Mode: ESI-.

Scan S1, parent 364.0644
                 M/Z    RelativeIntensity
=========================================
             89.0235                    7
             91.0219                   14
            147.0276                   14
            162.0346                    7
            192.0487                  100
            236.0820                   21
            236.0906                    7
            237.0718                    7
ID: By mass alone: 89.0235 C3H5O3-. Candidate ion formulas, none certain: C12H18N3O6S2- (score 0.19, explains 100%). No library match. Observed at 242 s.

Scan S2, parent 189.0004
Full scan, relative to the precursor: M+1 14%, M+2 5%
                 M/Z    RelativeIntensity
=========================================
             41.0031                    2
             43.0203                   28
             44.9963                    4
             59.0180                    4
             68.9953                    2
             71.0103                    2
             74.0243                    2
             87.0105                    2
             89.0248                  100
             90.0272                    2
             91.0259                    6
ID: By mass alone: 89.0248 C3H5O3-, 43.0203 C2H3O-. No confident formula. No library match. Observed at 243 s.

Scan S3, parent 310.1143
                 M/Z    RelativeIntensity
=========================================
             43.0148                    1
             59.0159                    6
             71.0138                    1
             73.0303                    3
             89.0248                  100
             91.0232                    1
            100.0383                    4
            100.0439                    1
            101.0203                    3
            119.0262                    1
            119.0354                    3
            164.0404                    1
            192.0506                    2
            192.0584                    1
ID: Tentative composition C11H20NO9-. Estimated probability 0.70. Observed at 242 s.
Peak assignments: 89.0248 C3H5O3-

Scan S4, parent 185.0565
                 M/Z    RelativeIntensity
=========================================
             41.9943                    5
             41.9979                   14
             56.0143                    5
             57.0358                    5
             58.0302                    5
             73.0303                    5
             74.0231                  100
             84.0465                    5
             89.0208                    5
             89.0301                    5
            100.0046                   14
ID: C7H9N2O4-; most likely C7H10N2O4 as [M-H]-. No structure assigned. Much of the strong signal is not assigned to this ion. Observed at 242 s.

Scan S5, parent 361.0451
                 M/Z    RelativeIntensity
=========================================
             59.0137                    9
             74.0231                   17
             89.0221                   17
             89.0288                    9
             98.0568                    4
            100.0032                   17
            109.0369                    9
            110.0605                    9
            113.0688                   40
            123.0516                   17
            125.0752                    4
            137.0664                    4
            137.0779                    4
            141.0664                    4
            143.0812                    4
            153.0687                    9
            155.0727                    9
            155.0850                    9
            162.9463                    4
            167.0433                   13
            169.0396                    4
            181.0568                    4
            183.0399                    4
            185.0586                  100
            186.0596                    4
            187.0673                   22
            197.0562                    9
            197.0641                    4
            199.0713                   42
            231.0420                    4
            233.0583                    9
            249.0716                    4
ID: By mass alone: 100.0032 C3H2NO3-, 59.0137 C2H3O2-. No confident formula. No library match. Observed at 241 s.

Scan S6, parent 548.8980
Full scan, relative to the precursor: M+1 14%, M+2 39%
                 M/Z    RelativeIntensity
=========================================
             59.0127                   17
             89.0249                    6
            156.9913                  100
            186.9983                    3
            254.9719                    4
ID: Likely salt cluster ion: C6H8O14F6P2Na3-. Estimated probability 0.84. Observed at 245 s.

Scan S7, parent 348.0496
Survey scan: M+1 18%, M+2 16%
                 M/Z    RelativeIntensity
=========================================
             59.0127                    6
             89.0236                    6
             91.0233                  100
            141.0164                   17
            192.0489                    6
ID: By mass alone: 89.0236 C3H5O3-, 59.0127 C2H3O2-. Candidate ion formulas, none certain: C11H14N3O8S- (score 0.29, explains 100%). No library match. Observed at 245 s.

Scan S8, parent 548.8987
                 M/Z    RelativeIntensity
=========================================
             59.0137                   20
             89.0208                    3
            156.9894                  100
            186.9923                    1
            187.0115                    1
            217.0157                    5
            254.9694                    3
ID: Likely salt cluster ion: C6H8O14F6P2Na3-. Estimated probability 0.84. Observed at 244 s.

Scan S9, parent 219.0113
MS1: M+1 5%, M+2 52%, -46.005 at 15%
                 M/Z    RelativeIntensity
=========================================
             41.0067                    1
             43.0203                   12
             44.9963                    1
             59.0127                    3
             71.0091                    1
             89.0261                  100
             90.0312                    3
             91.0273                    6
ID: By mass alone: 43.0203 C2H3O-. Candidate ion formulas, none certain: C6H8ClN4OS- (score 0.17, explains 66%). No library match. Observed at 240 s.

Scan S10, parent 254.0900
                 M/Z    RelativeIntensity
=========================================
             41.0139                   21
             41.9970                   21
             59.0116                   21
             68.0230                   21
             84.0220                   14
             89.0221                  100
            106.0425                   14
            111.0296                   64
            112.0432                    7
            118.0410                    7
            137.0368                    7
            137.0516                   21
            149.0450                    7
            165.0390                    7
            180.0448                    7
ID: Tentative composition C9H12N5O4-. Estimated probability 0.65. Observed at 241 s.
Peak assignments: 137.0368 C6H5N2O2- (loss of C3H7N3O2); 118.0410 C6H4N3- (loss of C3H8N2O4)

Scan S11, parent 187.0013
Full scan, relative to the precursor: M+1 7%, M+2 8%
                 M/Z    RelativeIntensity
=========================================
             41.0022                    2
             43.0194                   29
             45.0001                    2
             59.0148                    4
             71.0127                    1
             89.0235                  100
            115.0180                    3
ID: Composition C8H4NaO4-; not identified further. This ion alone may not settle the call. Much of the strong signal is not assigned to this ion. Observed at 242 s.

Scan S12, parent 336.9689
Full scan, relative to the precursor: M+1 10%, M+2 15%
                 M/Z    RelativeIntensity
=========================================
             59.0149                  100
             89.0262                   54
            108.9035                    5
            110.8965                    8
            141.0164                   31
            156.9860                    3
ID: Likely salt cluster ion: C8H12O8NaK2-. Estimated probability 0.82. Observed at 245 s.

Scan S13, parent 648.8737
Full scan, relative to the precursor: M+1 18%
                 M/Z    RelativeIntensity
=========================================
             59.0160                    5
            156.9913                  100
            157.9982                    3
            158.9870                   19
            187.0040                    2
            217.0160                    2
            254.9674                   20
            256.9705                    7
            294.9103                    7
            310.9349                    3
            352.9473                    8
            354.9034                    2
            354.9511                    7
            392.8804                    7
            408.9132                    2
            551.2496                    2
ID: Likely salt cluster ion: C11H13O18Na6K2-. Estimated probability 0.74. Observed at 245 s.

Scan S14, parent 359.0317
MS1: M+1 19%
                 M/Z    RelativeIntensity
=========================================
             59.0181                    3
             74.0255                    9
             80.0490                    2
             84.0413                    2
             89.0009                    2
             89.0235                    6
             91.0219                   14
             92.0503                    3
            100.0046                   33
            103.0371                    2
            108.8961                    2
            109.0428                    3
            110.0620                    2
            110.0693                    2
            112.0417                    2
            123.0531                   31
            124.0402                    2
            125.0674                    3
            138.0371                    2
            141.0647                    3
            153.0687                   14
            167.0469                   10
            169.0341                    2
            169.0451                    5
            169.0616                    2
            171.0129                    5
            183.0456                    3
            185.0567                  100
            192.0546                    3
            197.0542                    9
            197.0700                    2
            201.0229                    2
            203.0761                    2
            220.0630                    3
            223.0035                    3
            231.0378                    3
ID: By mass alone: 100.0046 C3H2NO3-, 89.0235 C3H5O3-, 74.0255 C2H4NO2-. Candidate ion formulas, none certain: C9H16N2O9PS- (score 0.09, explains 91%). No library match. Observed at 241 s.

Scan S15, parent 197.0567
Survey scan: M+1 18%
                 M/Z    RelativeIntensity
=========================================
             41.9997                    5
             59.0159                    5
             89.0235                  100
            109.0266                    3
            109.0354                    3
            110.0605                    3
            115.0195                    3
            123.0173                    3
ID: Tentative composition C8H9N2O4-. This scan alone may not settle the call. Estimated probability 0.73. Observed at 242 s.
Peak assignments: 89.0235 C3H5O3- (loss of C5H4N2O); 41.9997 CNO- (loss of C7H9NO3)

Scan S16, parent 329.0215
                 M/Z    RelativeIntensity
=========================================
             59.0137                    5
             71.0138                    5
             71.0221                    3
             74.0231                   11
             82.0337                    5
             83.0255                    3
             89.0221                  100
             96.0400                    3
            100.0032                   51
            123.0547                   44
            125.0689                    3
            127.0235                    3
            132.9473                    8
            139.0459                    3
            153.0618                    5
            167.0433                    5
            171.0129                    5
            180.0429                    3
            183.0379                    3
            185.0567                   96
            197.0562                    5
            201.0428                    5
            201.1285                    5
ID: By mass alone: 100.0032 C3H2NO3-, 71.0138 C3H3O2-, 59.0137 C2H3O2-. No confident formula. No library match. Observed at 241 s.

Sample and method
Organism or sample type: Homo sapiens
MS platform: ABI Sciex 6600 TripleTOF
Preparation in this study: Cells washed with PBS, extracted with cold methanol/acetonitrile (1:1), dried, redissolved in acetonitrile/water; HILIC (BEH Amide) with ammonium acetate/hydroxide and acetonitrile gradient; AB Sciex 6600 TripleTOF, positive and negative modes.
Study design: Untargeted metabolomics of wild-type and circLARP2-deficient (CRISPR knockout) PLC hepatocellular carcinoma cells. The study asks how loss of this circular RNA changes cellular metabolism and lipid content.
Run details: material: Cultured cells; genotype: circLARP2 knockout; strain: PLC/PRF/5 (PLC) hepatocellular carcinoma cell line; chromatography: HILIC; ACQUITY UPLC BEH Amide (100 x 2.1mm,1.7um)
Dataset: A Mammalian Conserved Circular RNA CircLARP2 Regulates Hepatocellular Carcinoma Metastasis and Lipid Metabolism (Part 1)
